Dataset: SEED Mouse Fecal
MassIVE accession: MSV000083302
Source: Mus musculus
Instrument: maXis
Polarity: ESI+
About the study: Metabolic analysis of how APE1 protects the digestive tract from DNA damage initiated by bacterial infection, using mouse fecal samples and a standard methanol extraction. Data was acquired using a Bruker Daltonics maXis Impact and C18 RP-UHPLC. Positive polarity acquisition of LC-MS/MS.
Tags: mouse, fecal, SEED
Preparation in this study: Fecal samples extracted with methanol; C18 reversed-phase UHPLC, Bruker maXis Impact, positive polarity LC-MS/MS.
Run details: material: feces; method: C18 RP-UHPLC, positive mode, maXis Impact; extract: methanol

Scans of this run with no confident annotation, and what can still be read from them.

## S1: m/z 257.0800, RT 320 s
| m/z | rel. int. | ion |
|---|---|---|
| 153.0172 | 999 | C7H5O4+ |
| 131.0494 | 198 | C9H7O+ |
| 103.0540 | 146 | C8H7+ |
| 257.0818 | 118 | C15H13O4+ (precursor) |
| 131.0858 | 65 |  |
| 143.0838 | 56 | C11H11+ |
| 197.1273 | 55 |  |
| 119.0850 | 47 |  |
| 95.0870 | 46 |  |
| 154.0230 | 45 |  |
| 151.1093 | 43 |  |
| 132.0557 | 43 |  |
| 198.1403 | 41 |  |
| 97.0640 | 40 |  |
| 255.0646 | 39 |  |
| 105.0708 | 38 |  |
| 93.0690 | 38 |  |
| 171.1144 | 38 |  |
| 171.0802 | 37 |  |
| 211.1432 | 37 |  |
| 185.0932 | 35 |  |
| 147.1111 | 31 |  |
| 133.1018 | 31 |  |
| 181.0973 | 31 |  |
| 242.1550 | 30 |  |
| 128.0628 | 29 |  |
| 111.0085 | 29 |  |
| 157.0978 | 29 |  |
| 162.1318 | 29 |  |
| 145.0961 | 28 |  |
| 239.0743 | 27 |  |
| 159.1122 | 26 |  |
| 132.0880 | 26 |  |
| 173.0640 | 26 |  |
| 163.1051 | 25 |  |
Interpretation: C15H13O4+; most likely C15H12O4 as [M+H]+. No structure assigned. This scan alone may not settle the call.
Possible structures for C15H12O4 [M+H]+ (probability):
  0.11 O=C1CC(=C2C=CCC=C2)Oc2cc(O)cc(O)c21 (in silico)
  0.07 O=C1C=C(O)CC(=O)C1=C(O)C=Cc1ccccc1 (in silico)
  0.82 something else

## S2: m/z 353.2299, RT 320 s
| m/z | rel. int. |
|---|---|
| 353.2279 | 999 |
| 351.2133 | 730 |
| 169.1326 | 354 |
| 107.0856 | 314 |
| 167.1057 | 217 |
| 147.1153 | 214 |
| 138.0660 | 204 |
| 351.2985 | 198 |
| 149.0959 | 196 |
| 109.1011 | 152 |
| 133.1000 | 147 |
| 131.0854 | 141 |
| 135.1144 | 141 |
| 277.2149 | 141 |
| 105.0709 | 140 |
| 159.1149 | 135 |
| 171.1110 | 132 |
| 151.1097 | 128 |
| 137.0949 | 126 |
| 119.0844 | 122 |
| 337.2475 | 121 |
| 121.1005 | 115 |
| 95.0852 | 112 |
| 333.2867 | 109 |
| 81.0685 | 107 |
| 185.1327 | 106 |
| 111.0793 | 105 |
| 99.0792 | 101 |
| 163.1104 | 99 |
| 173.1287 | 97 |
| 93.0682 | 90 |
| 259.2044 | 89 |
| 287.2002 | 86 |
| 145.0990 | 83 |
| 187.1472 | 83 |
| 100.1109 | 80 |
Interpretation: Small ions: 169.1326 C9H17N2O+, 149.0959 C10H13O+, 147.1153 C11H15+, 131.0854 C10H11+, 121.1005 C9H13+, 119.0844 C9H11+, 109.1011 C8H13+, 107.0856 C8H11+, 100.1109 C6H14N+, 95.0852 C7H11+.

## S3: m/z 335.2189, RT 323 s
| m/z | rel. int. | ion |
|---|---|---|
| 335.2185 | 999 | C20H31O4+ (precursor) |
| 333.2035 | 459 |  |
| 269.1878 | 372 | C19H25O+ loss of CH6O3 |
| 316.2649 | 221 |  |
| 287.2026 | 206 |  |
| 133.0998 | 192 |  |
| 171.1153 | 177 | C13H15+ |
| 241.1934 | 150 | C18H25+ loss of C2H6O4 |
| 213.1256 | 145 |  |
| 145.1007 | 125 | C11H13+ |
| 161.0952 | 124 | C11H13O+ |
| 159.1161 | 123 | C12H15+ |
| 107.0837 | 115 |  |
| 254.1663 | 112 | C18H22O+• |
| 143.0857 | 109 | C11H11+ |
| 251.1787 | 109 | C19H23+ loss of CH8O4 |
| 121.0640 | 102 | C8H9O+ |
| 147.0803 | 99 | C10H11O+ |
| 270.1925 | 96 |  |
| 157.0987 | 96 |  |
| 227.1770 | 94 |  |
| 175.1112 | 94 | C12H15O+ |
| 185.1325 | 88 |  |
| 105.0698 | 86 | C8H9+ |
| 93.0700 | 85 | C7H9+ |
| 121.0986 | 81 |  |
| 95.0854 | 80 | C7H11+ |
| 199.1461 | 79 | C15H19+ |
| 173.1322 | 79 | C13H17+ |
| 271.2057 | 79 |  |
| 189.1270 | 79 | C13H17O+ |
| 317.2174 | 78 |  |
| 109.1014 | 75 | C8H13+ |
| 197.1315 | 75 |  |
| 209.1316 | 74 |  |
| 243.2118 | 73 |  |
Interpretation: Ion formula probably C20H31O4+. The call may need more than this one scan.

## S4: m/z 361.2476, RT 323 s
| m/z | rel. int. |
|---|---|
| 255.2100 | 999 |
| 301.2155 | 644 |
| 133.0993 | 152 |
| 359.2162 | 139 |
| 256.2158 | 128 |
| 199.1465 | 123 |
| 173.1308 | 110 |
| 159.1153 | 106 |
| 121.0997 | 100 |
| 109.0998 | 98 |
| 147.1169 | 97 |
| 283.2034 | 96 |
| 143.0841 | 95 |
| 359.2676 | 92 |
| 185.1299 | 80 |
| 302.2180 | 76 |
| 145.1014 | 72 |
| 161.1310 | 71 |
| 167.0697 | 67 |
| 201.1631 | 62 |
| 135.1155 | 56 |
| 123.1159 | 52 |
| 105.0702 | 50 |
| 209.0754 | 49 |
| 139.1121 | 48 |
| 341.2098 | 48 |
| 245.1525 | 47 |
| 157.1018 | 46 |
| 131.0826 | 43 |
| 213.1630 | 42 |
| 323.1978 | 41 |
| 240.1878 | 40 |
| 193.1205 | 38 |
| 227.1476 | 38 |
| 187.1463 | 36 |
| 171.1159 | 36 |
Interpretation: Small ions: 173.1308 C13H17+, 161.1310 C12H17+, 159.1153 C12H15+, 143.0841 C11H11+, 135.1155 C10H15+, 123.1159 C9H15+, 109.0998 C8H13+. Formula candidates: C21H33N2O3+ 0.48.

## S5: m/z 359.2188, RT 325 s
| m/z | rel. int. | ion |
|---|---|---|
| 359.2187 | 999 | C20H32NaO4+ (precursor) |
| 323.1972 | 511 |  |
| 341.2089 | 320 |  |
| 301.2151 | 295 | C20H29O2+ loss of H3NaO2 |
| 255.2105 | 223 | C19H27+ |
| 133.0996 | 174 |  |
| 147.1161 | 117 | C11H15+ |
| 357.2013 | 113 |  |
| 173.1313 | 112 | C13H17+ |
| 109.1011 | 99 | C8H13+ |
| 131.0852 | 90 | C10H11+ |
| 324.1991 | 86 |  |
| 341.2571 | 71 |  |
| 123.1165 | 68 | C9H15+ |
| 199.1485 | 63 |  |
| 105.0696 | 61 | C8H9+ |
| 342.2109 | 56 |  |
| 145.1003 | 56 | C11H13+ |
| 135.1172 | 55 |  |
| 121.1007 | 49 | C9H13+ |
| 213.1645 | 47 |  |
| 159.1158 | 47 | C12H15+ |
| 93.0700 | 46 | C7H9+ |
| 143.0820 | 44 |  |
| 107.0826 | 42 |  |
| 283.2052 | 41 | C20H27O+ loss of H5NaO3 |
| 119.0849 | 39 | C9H11+ |
| 185.1327 | 37 |  |
| 256.2113 | 36 |  |
| 81.0690 | 34 | C6H9+ |
| 151.1112 | 34 | C10H15O+ |
| 197.1272 | 33 |  |
| 161.1327 | 32 |  |
| 171.1186 | 32 |  |
| 139.1121 | 31 |  |
| 170.1332 | 31 |  |
Interpretation: C20H32NaO4+; most likely C20H32O4 as [M+Na]+. No structure assigned.

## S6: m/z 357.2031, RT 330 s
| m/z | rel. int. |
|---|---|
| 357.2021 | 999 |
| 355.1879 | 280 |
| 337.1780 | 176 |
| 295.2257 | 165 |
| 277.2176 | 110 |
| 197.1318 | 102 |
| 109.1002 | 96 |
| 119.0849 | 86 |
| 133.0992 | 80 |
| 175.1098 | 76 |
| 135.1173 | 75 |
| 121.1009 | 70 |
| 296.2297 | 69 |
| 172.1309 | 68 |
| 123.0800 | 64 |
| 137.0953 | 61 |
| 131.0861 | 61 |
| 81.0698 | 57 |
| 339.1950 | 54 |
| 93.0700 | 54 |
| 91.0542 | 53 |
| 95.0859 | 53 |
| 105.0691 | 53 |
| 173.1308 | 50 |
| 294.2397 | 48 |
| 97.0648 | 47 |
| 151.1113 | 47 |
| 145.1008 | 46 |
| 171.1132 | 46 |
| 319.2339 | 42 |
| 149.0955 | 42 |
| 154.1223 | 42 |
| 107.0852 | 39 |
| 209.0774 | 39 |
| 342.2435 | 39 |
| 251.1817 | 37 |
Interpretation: C20H30NaO4+; most likely C20H30O4 as [M+Na]+. No structure assigned.

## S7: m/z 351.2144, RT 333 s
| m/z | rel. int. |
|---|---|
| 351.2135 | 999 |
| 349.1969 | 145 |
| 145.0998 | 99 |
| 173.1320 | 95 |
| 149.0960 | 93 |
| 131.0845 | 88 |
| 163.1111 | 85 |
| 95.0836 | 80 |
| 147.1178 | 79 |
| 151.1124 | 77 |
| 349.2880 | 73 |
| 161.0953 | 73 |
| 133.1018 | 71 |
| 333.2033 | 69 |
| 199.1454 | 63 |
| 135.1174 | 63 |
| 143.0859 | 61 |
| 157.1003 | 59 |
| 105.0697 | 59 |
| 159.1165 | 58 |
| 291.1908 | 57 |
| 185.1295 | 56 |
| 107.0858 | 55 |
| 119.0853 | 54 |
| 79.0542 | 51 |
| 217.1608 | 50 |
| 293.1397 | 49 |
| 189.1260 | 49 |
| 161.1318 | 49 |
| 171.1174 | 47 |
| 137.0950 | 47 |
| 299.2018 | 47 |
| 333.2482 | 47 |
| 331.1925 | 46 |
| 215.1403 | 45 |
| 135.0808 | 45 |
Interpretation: Ion formula probably C20H31O5+.

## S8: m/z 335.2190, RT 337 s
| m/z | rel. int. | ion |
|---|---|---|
| 335.2167 | 999 | C18H32NaO4+ (precursor) |
| 333.2042 | 477 |  |
| 269.1873 | 339 |  |
| 147.1176 | 308 |  |
| 121.1004 | 300 | C9H13+ |
| 145.1015 | 293 |  |
| 131.0838 | 281 | C10H11+ |
| 135.1161 | 277 | C10H15+ |
| 163.1115 | 262 | C11H15O+ |
| 105.0682 | 231 |  |
| 159.1143 | 229 |  |
| 109.0994 | 216 |  |
| 173.1308 | 214 | C13H17+ |
| 243.2084 | 208 | C18H27+ loss of H5NaO4 |
| 93.0690 | 207 | C7H9+ |
| 253.1952 | 195 |  |
| 95.0854 | 191 | C7H11+ |
| 107.0846 | 191 | C8H11+ |
| 175.1093 | 190 | C10H16NaO+ |
| 171.1142 | 187 |  |
| 213.1273 | 181 |  |
| 271.2005 | 178 | C17H28NaO+ loss of CH2O2 + H2O |
| 185.1309 | 173 |  |
| 287.1981 | 168 |  |
| 133.1002 | 154 |  |
| 199.1476 | 150 | C15H19+ |
| 123.0794 | 147 | C8H11O+ |
| 161.1317 | 142 | C12H17+ |
| 81.0701 | 134 | C6H9+ |
| 149.0961 | 133 | C10H13O+ |
| 157.1003 | 131 | C12H13+ |
| 197.1308 | 127 | C15H17+ |
| 175.1458 | 125 |  |
| 187.1501 | 124 |  |
| 317.2099 | 124 |  |
| 241.1931 | 122 | C18H25+ loss of H7NaO4 |
Interpretation: Ion formula probably C18H32NaO4+. This scan alone may not settle the call.

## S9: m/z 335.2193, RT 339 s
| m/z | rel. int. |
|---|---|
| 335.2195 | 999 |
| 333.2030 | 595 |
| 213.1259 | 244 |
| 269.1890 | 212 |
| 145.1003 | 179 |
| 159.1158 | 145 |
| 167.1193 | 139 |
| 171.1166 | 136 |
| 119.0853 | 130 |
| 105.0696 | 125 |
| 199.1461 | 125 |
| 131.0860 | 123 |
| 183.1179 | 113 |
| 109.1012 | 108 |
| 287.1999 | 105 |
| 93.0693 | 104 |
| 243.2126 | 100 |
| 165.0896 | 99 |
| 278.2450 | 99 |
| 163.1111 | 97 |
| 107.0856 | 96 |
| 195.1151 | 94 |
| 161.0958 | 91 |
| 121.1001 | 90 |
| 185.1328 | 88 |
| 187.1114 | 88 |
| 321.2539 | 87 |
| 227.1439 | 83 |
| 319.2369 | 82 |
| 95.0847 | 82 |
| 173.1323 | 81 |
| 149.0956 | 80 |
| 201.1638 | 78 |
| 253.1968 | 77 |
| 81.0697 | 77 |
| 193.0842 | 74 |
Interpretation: Small ions: 163.1111 C11H15O+, 159.1158 C12H15+, 149.0956 C10H13O+, 145.1003 C11H13+, 121.1001 C9H13+, 119.0853 C9H11+, 109.1012 C8H13+, 107.0856 C8H11+, 105.0696 C8H9+, 95.0847 C7H11+, 93.0693 C7H9+, 81.0697 C6H9+. Formula candidates: C20H31O4+ 0.31. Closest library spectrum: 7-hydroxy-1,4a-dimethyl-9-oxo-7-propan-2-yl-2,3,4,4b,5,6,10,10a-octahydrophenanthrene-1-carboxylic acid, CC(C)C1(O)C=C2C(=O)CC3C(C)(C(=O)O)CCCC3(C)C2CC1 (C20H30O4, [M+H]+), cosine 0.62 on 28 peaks; too weak to name it. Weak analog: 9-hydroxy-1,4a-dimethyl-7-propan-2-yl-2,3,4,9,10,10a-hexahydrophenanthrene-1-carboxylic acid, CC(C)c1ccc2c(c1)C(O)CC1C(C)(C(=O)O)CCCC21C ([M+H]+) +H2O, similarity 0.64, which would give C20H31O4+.

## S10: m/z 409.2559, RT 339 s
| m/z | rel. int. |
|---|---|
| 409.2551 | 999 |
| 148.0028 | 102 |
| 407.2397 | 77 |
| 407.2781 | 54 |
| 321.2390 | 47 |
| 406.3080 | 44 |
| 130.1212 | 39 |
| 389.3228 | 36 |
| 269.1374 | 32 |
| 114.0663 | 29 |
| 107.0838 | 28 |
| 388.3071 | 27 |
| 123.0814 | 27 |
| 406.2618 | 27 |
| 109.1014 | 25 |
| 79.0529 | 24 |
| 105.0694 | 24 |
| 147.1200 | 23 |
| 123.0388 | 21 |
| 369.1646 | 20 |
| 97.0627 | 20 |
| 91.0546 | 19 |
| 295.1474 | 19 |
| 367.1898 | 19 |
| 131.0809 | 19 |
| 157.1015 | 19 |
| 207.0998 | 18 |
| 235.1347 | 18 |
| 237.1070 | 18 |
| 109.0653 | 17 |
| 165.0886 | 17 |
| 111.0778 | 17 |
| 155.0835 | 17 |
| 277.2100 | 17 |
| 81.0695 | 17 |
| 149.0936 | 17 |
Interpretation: Ion formula probably C23H37O6+. This scan alone may not settle the call.

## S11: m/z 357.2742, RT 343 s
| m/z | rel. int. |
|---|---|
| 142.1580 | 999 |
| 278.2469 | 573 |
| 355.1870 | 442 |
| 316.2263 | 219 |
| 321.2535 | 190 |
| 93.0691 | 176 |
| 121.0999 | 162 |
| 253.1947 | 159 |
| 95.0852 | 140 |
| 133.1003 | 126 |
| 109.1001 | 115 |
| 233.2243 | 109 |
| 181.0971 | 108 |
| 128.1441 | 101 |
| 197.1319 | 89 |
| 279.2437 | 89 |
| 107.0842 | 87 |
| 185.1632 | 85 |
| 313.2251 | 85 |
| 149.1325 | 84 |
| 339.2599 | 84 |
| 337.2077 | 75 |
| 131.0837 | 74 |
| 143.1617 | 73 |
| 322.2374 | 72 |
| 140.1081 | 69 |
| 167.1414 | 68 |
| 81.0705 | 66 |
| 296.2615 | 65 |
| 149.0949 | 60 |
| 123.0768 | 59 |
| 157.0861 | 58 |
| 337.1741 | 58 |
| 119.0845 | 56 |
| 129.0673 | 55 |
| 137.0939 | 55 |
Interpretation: Ion formula probably C22H38NaO2+. Possibly formed in the source. Much of the strong signal is not assigned to this ion.

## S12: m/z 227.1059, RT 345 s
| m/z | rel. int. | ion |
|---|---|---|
| 165.0690 | 999 | C13H9+ loss of C2H6O2 |
| 166.0762 | 755 | C13H10+• |
| 194.0714 | 725 | C14H10O+• |
| 121.0641 | 602 | C8H9O+ |
| 167.0839 | 588 | C13H11+ loss of C2H4O2 |
| 212.0818 | 573 | C14H12O2+• |
| 152.0609 | 410 | C12H8+• |
| 177.0688 | 382 | C14H9+ loss of CH6O2 |
| 227.1054 | 374 | C15H15O2+ (precursor) |
| 178.0765 | 360 | C14H10+• |
| 91.0539 | 330 | C7H7+ |
| 149.0586 | 313 | C9H9O2+ loss of C6H6 |
| 195.0784 | 301 | C14H11O+ loss of CH4O |
| 211.0745 | 278 | C14H11O2+ loss of CH4 |
| 103.0538 | 197 | C8H7+ |
| 176.0614 | 188 | C14H8+• |
| 117.0697 | 172 | C9H9+ |
| 196.0867 | 167 | C14H12O+• |
| 183.0788 | 153 | C13H11O+ loss of C2H4O |
| 115.0536 | 146 | C9H7+ |
| 123.0432 | 138 | C7H7O2+ |
| 141.0692 | 122 | C11H9+ loss of C4H6O2 |
| 179.0825 | 121 |  |
| 209.0950 | 107 | C15H13O+ loss of H2O |
| 197.0594 | 100 | C13H9O2+ loss of C2H6 |
| 129.0681 | 89 |  |
| 135.0429 | 88 | C8H7O2+ loss of C7H8 |
| 153.0672 | 87 |  |
| 128.0620 | 82 |  |
| 143.0840 | 81 | C11H11+ loss of C4H4O2 |
| 169.0634 | 80 | C12H9O+ loss of C3H6O |
| 181.0634 | 78 | C13H9O+ loss of C2H6O |
| 134.0355 | 77 |  |
| 168.0879 | 72 |  |
| 95.0488 | 60 | C6H7O+ |
| 151.0534 | 53 | C12H7+ loss of C3H8O2 |
Interpretation: Tentatively Pinosylvin methyl ether, COc1cc(O)cc(C=Cc2ccccc2)c1 (C15H14O2, [M+H]+). Class: Stilbenes.
Possible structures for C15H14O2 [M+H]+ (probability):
  0.62 Pinosylvin methyl ether, COc1cc(O)cc(C=Cc2ccccc2)c1
  0.06 5-methoxy-2-[(E)-2-phenylethenyl]phenol, COc1ccc(C=Cc2ccccc2)c(O)c1
  0.32 something else

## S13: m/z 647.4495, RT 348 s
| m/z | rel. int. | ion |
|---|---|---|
| 335.2185 | 999 |  |
| 336.2203 | 181 |  |
| 333.2031 | 149 |  |
| 337.2319 | 87 | C18H34NaO4+ |
| 334.2071 | 41 |  |
| 645.4053 | 29 |  |
| 647.4586 | 25 |  |
Interpretation: Ion formula probably C36H64NaO8+.

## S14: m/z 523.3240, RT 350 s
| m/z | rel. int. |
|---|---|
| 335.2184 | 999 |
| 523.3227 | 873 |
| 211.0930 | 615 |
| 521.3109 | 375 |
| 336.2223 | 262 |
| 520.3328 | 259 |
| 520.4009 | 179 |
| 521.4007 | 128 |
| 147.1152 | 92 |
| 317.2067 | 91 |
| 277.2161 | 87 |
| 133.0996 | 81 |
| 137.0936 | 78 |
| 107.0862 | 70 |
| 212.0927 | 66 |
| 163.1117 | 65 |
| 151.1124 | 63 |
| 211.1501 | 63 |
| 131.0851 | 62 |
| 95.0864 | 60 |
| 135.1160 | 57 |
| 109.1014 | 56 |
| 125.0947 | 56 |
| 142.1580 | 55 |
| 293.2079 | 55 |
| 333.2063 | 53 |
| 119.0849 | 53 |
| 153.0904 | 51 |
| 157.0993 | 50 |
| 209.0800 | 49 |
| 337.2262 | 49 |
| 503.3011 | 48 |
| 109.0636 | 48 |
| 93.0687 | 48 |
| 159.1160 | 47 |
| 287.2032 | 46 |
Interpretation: Small ions: 142.1580 C9H20N+, 135.1160 C10H15+, 131.0851 C10H11+, 119.0849 C9H11+.

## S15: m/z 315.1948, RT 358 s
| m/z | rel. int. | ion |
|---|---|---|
| 187.1104 | 999 | C13H15O+ |
| 109.1003 | 534 | C8H13+ |
| 155.1060 | 384 | C9H15O2+ |
| 107.0848 | 378 | C8H11+ |
| 171.0802 | 330 | C12H11O+ |
| 133.0998 | 290 |  |
| 149.0958 | 286 | C10H13O+ |
| 93.0697 | 267 | C7H9+ |
| 213.1265 | 248 | C15H17O+ |
| 159.1150 | 231 | C12H15+ |
| 105.0684 | 224 | C8H9+ |
| 227.1422 | 204 | C16H19O+ loss of C4H8O2 |
| 81.0707 | 201 |  |
| 95.0862 | 198 |  |
| 131.0842 | 194 | C10H11+ |
| 315.1957 | 194 | C20H27O3+ (precursor) |
| 119.0836 | 193 |  |
| 199.1107 | 192 | C14H15O+ |
| 121.1000 | 190 | C9H13+ |
| 143.0845 | 188 | C11H11+ |
| 185.0930 | 167 |  |
| 147.0786 | 164 |  |
| 188.1148 | 149 |  |
| 135.1160 | 143 | C10H15+ |
| 171.1159 | 143 | C13H15+ |
| 117.0696 | 139 | C9H9+ |
| 173.1295 | 136 |  |
| 197.1306 | 134 | C15H17+ |
| 253.1950 | 131 |  |
| 149.1309 | 125 | C11H17+ |
| 161.1310 | 123 | C12H17+ |
| 183.1150 | 121 | C14H15+ |
| 91.0531 | 120 | C7H7+ |
| 147.1161 | 114 | C11H15+ |
| 145.0634 | 110 | C10H9O+ |
| 211.1469 | 109 | C16H19+ |
Interpretation: Tentatively CC(C)c1ccc2c(c1)C(=O)CC1C(C)(C(=O)O)CCCC21C (C20H26O3, [M+H]+). Class: Prenol lipids.
Possible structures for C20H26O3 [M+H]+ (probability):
  0.55 CC(C)c1ccc2c(c1)C(=O)CC1C(C)(C(=O)O)CCCC21C
  0.15 CC(C)c1ccc2c(c1)C(=O)CC1C(C)(OC=O)CCCC21C
  0.10 CC(C)c1ccc2c(c1)CC(=O)C1C(C)(C(=O)O)CCCC21C
  0.04 CC(C)c1ccc2c(c1)C(=O)CC1(C)C(C(=O)O)CCCC21C
  0.04 Triptinin B, CC1=C(C(=O)O)CCC2(C)c3ccc(C(C)C)c(O)c3CCC12
  0.12 something else
